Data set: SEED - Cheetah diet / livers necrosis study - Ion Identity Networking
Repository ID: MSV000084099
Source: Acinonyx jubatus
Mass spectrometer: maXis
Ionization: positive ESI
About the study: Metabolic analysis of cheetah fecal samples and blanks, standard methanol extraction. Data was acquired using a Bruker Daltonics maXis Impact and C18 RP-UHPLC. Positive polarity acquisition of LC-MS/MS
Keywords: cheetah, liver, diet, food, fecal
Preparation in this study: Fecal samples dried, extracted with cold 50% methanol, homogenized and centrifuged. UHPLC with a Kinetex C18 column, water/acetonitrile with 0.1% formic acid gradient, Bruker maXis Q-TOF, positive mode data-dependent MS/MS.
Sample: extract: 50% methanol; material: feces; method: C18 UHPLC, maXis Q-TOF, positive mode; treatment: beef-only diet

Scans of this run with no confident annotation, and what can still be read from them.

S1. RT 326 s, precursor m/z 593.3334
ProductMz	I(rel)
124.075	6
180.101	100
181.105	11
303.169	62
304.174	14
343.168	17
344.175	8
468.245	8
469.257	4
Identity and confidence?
[M+H]+ of C33H44N4O6; best candidate, uncertain: Urobilinogen, CCC1=C(C)C(Cc2[nH]c(Cc3[nH]c(CC4NC(=O)C(C)=C4CC)c(C)c3CCC(=O)O)c(CCC(=O)O)c2C)NC1=O. Class: Tetrapyrroles and derivatives.
Peak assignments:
- 124.075 C7H10NO+
- 180.101 C10H14NO2+
- 303.169 C17H23N2O3+
- 343.168 C24H23O2+
- 344.175 C22H22N3O+
- 468.245 C26H34N3O5+
Possible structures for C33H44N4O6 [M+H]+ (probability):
- Urobilinogen, CCC1=C(C)C(Cc2[nH]c(Cc3[nH]c(CC4NC(=O)C(C)=C4CC)c(C)c3CCC(=O)O)c(CCC(=O)O)c2C)NC1=O 0.65
- CCC1=C(C)C(Cc2[nH]c(Cc3[nH]c(CC4NC(=O)C(CC)=C4C)c(C)c3CCC(=O)O)c(CCC(=O)O)c2C)NC1=O 0.06
- something else 0.29

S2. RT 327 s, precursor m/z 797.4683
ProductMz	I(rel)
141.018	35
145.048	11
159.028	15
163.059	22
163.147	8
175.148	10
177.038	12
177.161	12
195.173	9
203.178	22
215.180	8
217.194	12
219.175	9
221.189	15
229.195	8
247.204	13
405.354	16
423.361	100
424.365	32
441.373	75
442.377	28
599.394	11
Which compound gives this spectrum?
Tentatively Soyasaponin III, CC1(C)CC(O)C2(C)CCC3(C)C(=CCC4C5(C)CCC(OC6OC(C(=O)O)C(O)C(O)C6OC6OC(CO)C(O)C(O)C6O)C(C)(CO)C5CCC43C)C2C1 or a related isomer (C42H68O14, [M+H]+). Class: Prenol lipids.
Peak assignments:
- 141.018 C6H5O4+
- 145.048 C6H9O4+
- 159.028 C6H7O5+
- 163.059 C6H11O5+
- 163.147 C12H19+
- 175.148 C13H19+
- 177.038 C6H9O6+
- 177.161 C13H21+
- 195.173 C13H23O+
- 203.178 C15H23+
- 215.180 C16H23+
- 217.194 C16H25+
- 219.175 C15H23O+
- 221.189 C15H25O+
- 229.195 C17H25+
- 247.204 C17H27O+
- 405.354 C23H49O5+
- 423.361 C30H47O+
- 441.373 C30H49O2+
Possible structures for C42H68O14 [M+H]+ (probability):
- Soyasaponin III, CC1(C)CC(O)C2(C)CCC3(C)C(=CCC4C5(C)CCC(OC6OC(C(=O)O)C(O)C(O)C6OC6OC(CO)C(O)C(O)C6O)C(C)(CO)C5CCC43C)C2C1 0.69
- CC1(C)CC2C3=CCC4C5(C)CCC(OC6OC(C(=O)O)C(O)C(O)C6OC6OC(CO)C(O)C(O)C6O)C(C)(CO)C5CCC4(C)C3(C)CCC2(C)CC1O 0.07
- something else 0.24

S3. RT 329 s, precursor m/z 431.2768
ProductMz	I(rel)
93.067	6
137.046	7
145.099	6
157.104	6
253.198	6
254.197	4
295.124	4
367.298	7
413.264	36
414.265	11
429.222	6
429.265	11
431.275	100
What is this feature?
Tentative composition C24H40NaO5+. A better scan would help confirm this.

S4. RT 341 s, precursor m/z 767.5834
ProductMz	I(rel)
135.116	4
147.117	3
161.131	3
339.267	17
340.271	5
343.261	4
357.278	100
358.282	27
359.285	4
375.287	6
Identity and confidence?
Tentatively CC(CCC(=O)OC1CCC2(C)C(CCC3C2CC(O)C2(C)C(C(C)CCC(=O)O)CCC32)C1)C1CCC2C3CCC4CC(O)CCC4(C)C3CC(O)C12C or a related isomer (C48H78O7, [M+H]+). Class: Steroids and steroid derivatives.
Peak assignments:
- 339.267 C24H35O+
- 343.261 C23H35O2+
- 357.278 C24H37O2+
- 375.287 C24H39O3+
Possible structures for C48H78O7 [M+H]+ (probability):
- CC(CCC(=O)OC1CCC2(C)C(C1)CC(O)C1C2CCC2(C)C(C(C)CCC(=O)O)CCC12)C1CCC2C3C(O)CC4CC(O)CCC4(C)C3CCC12C 0.12
- CC(CCC(=O)OC1CCC2(C)C(CCC3C2CC(O)C2(C)C(C(C)CCC(=O)O)CCC32)C1)C1CCC2C3CCC4CC(O)CCC4(C)C3CC(O)C12C 0.08
- CC(CCC(=O)O)C1CCC2C3C(O)CC4CC(OC(=O)CCC(C)C5CCC6C7CCC8CC(O)CCC8(C)C7CC(O)C56C)CCC4(C)C3CCC12C 0.03
- CC(CCC(=O)OC1CCC2(C)C(C1)CC(O)C1C2CCC2(C)C(C(C)CCC(=O)O)CCC12)C1CCC2C3CC(O)C4CC(O)CCC4(C)C3CCC12C 0.03
- CC(CCC(=O)OC1CC2CC(O)CCC2(C)C2CCC3(C)C(C(C)CCC(=O)O)CCC3C12)C1CCC2C3C(O)CC4CC(O)CCC4(C)C3CCC12C 0.03
- something else 0.71

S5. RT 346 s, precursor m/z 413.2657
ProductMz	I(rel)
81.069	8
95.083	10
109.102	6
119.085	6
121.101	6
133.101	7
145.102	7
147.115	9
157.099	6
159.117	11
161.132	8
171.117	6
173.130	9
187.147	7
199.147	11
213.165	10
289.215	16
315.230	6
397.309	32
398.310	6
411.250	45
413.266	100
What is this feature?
C24H38NaO4+; most likely C24H38O4 as [M+Na]+. No structure assigned. A better scan would help confirm this.
Peak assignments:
- 81.069 C6H9+
- 109.102 C8H13+
- 119.085 C9H11+
- 121.101 C9H13+
- 133.101 C10H13+
- 145.102 C11H13+
- 157.099 C12H13+
- 159.117 C12H15+
- 161.132 C12H17+
- 171.117 C13H15+
- 187.147 C14H19+
- 199.147 C15H19+
- 289.215 C19H29O2+
- 413.266 C24H38NaO4+ precursor
Possible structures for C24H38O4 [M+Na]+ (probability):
- Apocholic acid, CC(CCC(=O)O)C1CCC2=C3CCC4CC(O)CCC4(C)C3CC(O)C21C 0.24
- 3beta,12alpha-Dihydroxychol-5-en-24-oic Acid, CC(CCC(=O)O)C1CCC2C3CC=C4CC(O)CCC4(C)C3CC(O)C12C 0.04
- 3alpha,12beta-Dihydroxy-5beta-chol-6-en-24-oic Acid, CC(CCC(=O)O)C1CCC2C3C=CC4CC(O)CCC4(C)C3CC(O)C12C 0.03
- something else 0.69

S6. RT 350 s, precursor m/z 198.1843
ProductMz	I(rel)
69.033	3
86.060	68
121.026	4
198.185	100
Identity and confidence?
C12H24NO+; most likely C12H23NO as [M+H]+. No structure assigned.
Peak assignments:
- 69.033 C4H5O+
- 86.060 C4H8NO+
- 198.185 C12H24NO+ precursor
Possible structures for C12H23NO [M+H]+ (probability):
- N-Octyl-2-pyrrolidone, CCCCCCCCN1CCCC1=O 0.35
- N-octylbut-2-enamide, CC=CC(=O)NCCCCCCCC 0.05
- something else 0.60

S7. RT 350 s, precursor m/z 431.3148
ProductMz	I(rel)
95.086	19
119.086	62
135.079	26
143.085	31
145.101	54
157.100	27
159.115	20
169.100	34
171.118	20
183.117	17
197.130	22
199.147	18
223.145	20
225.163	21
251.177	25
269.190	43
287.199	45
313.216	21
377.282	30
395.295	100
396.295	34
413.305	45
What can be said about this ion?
Ion formula C27H43O4+; adduct and structure open. Class: Steroids and steroid derivatives. A better scan would help confirm this.
Peak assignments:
- 95.086 C7H11+
- 119.086 C9H11+
- 135.079 C9H11O+
- 143.085 C11H11+
- 145.101 C11H13+
- 157.100 C12H13+
- 159.115 C12H15+
- 169.100 C13H13+
- 183.117 C14H15+
- 199.147 C15H19+
- 223.145 C17H19+
- 225.163 C17H21+
- 269.190 C19H25O+
- 287.199 C19H27O2+
- 313.216 C21H29O2+
- 377.282 C27H37O+
- 395.295 C27H39O2+
- 413.305 C27H41O3+

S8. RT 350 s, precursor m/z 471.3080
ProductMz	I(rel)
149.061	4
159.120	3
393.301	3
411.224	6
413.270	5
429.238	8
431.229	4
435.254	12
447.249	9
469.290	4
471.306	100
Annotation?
Tentative composition C27H44NaO5+. Another ion of the same compound would help confirm this.
